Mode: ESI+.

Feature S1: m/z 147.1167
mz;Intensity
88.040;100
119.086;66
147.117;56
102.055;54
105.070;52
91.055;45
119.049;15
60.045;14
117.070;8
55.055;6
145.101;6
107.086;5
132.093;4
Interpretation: Ion formula probably C11H15+. Collision energy 27.5.

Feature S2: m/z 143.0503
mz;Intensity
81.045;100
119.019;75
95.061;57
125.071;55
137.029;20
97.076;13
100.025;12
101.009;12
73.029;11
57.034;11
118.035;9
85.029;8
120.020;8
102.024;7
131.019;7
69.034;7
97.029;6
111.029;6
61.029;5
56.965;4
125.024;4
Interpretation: Small ions: 97.076 C5H9N2+, 95.061 C5H7N2+, 81.045 C4H5N2+. No formula scored well. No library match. Collision energy 27.5.

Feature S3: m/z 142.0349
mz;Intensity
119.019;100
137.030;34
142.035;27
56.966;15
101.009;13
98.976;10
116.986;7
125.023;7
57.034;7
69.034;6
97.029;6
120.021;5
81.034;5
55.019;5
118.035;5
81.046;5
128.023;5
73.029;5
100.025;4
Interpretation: Reads as magnesium adduct ion (MgC4H8NO3+). Estimated probability 0.57. Collision energy 27.5.

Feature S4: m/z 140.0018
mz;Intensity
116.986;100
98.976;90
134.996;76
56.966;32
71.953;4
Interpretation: Reads as inorganic or metal-containing ion. Estimated probability 0.80. Collision energy 27.5.

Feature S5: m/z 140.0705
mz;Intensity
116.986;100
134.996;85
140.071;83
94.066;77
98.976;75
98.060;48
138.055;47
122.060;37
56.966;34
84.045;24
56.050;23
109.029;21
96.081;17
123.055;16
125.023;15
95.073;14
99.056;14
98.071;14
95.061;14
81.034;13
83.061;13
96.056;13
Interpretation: The ion is C7H10NO2+. Collision energy 27.5.

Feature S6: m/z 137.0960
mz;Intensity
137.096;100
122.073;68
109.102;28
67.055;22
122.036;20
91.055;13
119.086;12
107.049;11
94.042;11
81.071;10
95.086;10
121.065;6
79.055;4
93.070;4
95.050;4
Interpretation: Likely formula C9H12O ([M+H]+, ion C9H13O+). Estimated probability 0.88. Collision energy 27.5.
Annotated peaks: 137.096 C9H13O+ (precursor); 122.073 C8H10O+•; 121.065 C8H9O+ (CH4 lost); 119.086 C9H11+ (H2O lost); 109.102 C8H13+ (CO lost); 107.049 C7H7O+ (C2H6 lost); 95.086 C7H11+ (C2H2O lost); 95.050 C6H7O+ (C3H6 lost); 94.042 C6H6O+•; 93.070 C7H9+ (C2H4O lost); 91.055 C7H7+ (C2H6O lost); 81.071 C6H9+ (C3H4O lost); 79.055 C6H7+ (C3H6O lost); 67.055 C5H7+ (C4H6O lost)
Possible structures for C9H12O [M+H]+ (probability): 2,4,4-trimethylcyclohexa-2,5-dien-1-one, CC1=CC(C)(C)C=CC1=O (22%); 2,3,6-Trimethylphenol, Cc1ccc(C)c(O)c1C (15%); 2,3,5-trimethylphenol, Cc1cc(C)c(C)c(O)c1 (9%); 2,3,4-trimethylcyclohexa-2,5-dien-1-one, CC1=C(C)C(C)C=CC1=O (6%); 3,4,5-trimethylphenol, Cc1cc(O)cc(C)c1C (6%); not listed (42%)

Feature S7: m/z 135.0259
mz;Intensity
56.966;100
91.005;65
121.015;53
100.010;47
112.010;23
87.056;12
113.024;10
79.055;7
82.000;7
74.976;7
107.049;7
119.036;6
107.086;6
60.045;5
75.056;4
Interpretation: No formula scored well. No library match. Collision energy 27.5.

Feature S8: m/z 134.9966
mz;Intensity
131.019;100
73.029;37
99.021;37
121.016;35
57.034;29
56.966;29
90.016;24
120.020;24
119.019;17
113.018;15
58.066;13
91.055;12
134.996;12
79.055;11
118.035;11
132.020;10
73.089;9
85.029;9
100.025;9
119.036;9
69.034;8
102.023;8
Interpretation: Mass differences fit HCl to 99.021. No formula scored well. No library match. Collision energy 27.5.

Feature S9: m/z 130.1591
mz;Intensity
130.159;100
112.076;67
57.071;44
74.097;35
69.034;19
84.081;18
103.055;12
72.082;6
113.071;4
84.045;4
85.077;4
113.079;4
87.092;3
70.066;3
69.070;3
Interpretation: The ion is C8H20N+. Collision energy 27.5.

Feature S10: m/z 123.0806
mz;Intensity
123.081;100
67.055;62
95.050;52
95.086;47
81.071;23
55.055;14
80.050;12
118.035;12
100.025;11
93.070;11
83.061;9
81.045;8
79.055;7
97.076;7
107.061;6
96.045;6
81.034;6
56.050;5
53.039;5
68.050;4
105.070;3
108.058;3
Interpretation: Likely formula C8H10O ([M+H]+, ion C8H11O+). Estimated probability 0.74. Collision energy 27.5.
Annotated peaks: 123.081 C8H11O+ (precursor); 105.070 C8H9+ (H2O lost); 95.086 C7H11+ (CO lost); 95.050 C6H7O+ (C2H4 lost); 93.070 C7H9+ (CH2O lost); 81.071 C6H9+ (C2H2O lost); 81.034 C5H5O+ (C3H6 lost); 79.055 C6H7+ (C2H4O lost); 67.055 C5H7+ (C3H4O lost); 55.055 C4H7+ (C4H4O lost); 53.039 C4H5+ (C4H6O lost)

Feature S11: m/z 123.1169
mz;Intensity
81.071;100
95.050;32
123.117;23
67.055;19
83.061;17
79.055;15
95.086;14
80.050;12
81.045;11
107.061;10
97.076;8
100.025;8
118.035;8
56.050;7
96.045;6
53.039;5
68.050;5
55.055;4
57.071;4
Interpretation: Ion formula probably C9H15+. The call may need more than this one scan. Estimated probability 0.84. Collision energy 27.5.
Annotated peaks: 123.117 C9H15+ (precursor); 95.086 C7H11+ (C2H4 lost); 81.071 C6H9+ (C3H6 lost); 79.055 C6H7+ (C3H8 lost); 67.055 C5H7+ (C4H8 lost); 57.071 C4H9+ (C5H6 lost); 55.055 C4H7+ (C5H8 lost); 53.039 C4H5+ (C5H10 lost)

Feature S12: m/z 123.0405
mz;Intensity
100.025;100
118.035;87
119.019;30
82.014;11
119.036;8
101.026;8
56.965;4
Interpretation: Reads as magnesium adduct ion (MgC4H7N2O+). Estimated probability 0.82. Collision energy 27.5.

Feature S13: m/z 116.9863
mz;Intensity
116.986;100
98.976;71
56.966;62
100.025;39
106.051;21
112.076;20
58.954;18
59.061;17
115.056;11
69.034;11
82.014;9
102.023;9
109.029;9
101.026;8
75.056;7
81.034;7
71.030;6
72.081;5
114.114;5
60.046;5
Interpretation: Reads as calcium adduct ion (CaC2H5O3+). Estimated probability 0.66. Collision energy 27.5.

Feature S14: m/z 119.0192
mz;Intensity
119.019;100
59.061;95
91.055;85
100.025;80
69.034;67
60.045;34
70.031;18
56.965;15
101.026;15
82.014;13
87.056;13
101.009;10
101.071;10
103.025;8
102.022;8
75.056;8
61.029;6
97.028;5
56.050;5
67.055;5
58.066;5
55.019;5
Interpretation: Mass differences fit H2O to 101.009. No formula scored well. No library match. Collision energy 27.5.

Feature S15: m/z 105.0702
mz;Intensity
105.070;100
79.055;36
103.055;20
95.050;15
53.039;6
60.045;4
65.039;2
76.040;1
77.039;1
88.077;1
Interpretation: Small ions: 103.055 C8H7+, 79.055 C6H7+. No formula scored well. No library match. Collision energy 27.5.

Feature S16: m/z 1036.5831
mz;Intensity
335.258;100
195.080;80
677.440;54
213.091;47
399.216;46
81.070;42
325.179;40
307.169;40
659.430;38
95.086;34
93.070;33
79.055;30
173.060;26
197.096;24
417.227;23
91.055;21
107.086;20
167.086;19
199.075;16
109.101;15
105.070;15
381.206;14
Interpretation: Small ions: 109.101 C8H13+, 107.086 C8H11+, 105.070 C8H9+, 95.086 C7H11+, 93.070 C7H9+, 91.055 C7H7+, 81.070 C6H9+, 79.055 C6H7+. Often a marker: 91.055 (benzyl or tropylium); isomers are possible. No formula scored well. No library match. Collision energy 27.5.

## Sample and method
Organism listed for the study: Lespedeza thunbergii subsp. Formosa
MS platform: Q Exactive
Data set: Reference metabolome of Lespedeza thunbergii subsp. Formosa, several tissues, redundant spectra removed
